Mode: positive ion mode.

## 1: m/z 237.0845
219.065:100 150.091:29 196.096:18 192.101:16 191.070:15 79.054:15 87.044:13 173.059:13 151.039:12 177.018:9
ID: By mass alone: 87.044 C4H7O2+, 79.054 C6H7+. Formula: undetermined. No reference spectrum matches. Retention 2.0 min.

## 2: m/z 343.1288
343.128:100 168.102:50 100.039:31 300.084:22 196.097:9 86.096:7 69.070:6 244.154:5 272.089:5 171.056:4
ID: By mass alone: 100.039 C4H6NO2+, 86.096 C5H12N+, 69.070 C5H9+. Formula: undetermined. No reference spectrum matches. Retention 3.1 min.

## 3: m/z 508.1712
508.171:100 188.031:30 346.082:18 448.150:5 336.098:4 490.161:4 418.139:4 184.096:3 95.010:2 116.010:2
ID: Losses from the precursor: H2O to 490.161, C2H4O2 to 448.150. Ranked ion formulas (unconfirmed): C21H31N3NaO8S+, score 0.40. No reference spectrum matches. Retention 3.6 min.

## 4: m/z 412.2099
251.175:100 159.117:80[C12H15+] 280.169:65[C19H22NO+ (loss of C5H8O4)] 322.179:63[C21H24NO2+ (loss of C3H6O3)] 370.161:53 214.107:47[C10H16NO4+ (loss of C14H14O)] 412.214:43[precursor] 371.160:41 190.086:41[C11H12NO2+] 208.097:35[C11H14NO3+]
ID: Ion formula probably C24H30NO5+. Another ion of the same compound would help confirm this. Retention 3.7 min.

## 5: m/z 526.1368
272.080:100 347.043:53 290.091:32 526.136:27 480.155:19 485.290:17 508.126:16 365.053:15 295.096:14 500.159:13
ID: Losses from the precursor: H2O to 508.126. Formula: undetermined. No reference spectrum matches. Retention 4.2 min.

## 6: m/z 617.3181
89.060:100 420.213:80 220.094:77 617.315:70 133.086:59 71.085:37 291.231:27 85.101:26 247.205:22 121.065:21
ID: By mass alone: 133.086 C6H13O3+, 121.065 C8H9O+, 89.060 C4H9O2+, 85.101 C6H13+, 71.085 C5H11+. Ranked ion formulas (unconfirmed): C29H50N2O10P+, score 0.19. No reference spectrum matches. Retention 7.0 min.

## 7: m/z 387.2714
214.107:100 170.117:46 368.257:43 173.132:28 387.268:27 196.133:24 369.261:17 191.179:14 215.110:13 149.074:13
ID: Ion C24H36NO3+, likely [M+H]+ of C24H35NO3; structure open. The selected precursor is its M+1 isotope peak. Retention 8.1 min.

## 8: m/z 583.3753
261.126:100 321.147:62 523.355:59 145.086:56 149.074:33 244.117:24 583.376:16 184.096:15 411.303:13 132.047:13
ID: Losses from the precursor: C2H4O2 to 523.355. By mass alone: 145.086 C7H13O3+. Ranked ion formulas (unconfirmed): C31H55N2O6S+, score 0.27. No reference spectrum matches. Retention 8.2 min.

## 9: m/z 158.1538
158.154:100[precursor] 87.055:25 112.112:22[C7H14N+ (loss of C2H6O)] 102.091:20[C5H12NO+ (loss of C4H8)] 116.107:12[C6H14NO+ (loss of C3H6)] 86.096:11[C5H12N+ (loss of C4H8O)] 58.065:9[C3H8N+ (loss of C6H12O)] 57.070:8[C4H9+ (loss of C5H11NO)] 67.029:7 97.076:7
ID: Ion C9H20NO+, likely [M+H]+ of C9H19NO; structure open. Retention 11.7 min.

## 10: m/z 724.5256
306.278:100[C20H36NO+] 308.294:51[C20H38NO+] 307.282:19 309.297:6
ID: Ion formula probably C41H75NO7P+. Another ion of the same compound would help confirm this. Retention 12.1 min.

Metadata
Organism: Alternaria
Acquired on: Q Exactive
Material: fungal culture extract
Method: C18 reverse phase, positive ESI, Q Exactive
Time: 3 weeks
Extract: ethyl acetate
Study: Chemical and Genetic Fungal Diversity
Accession: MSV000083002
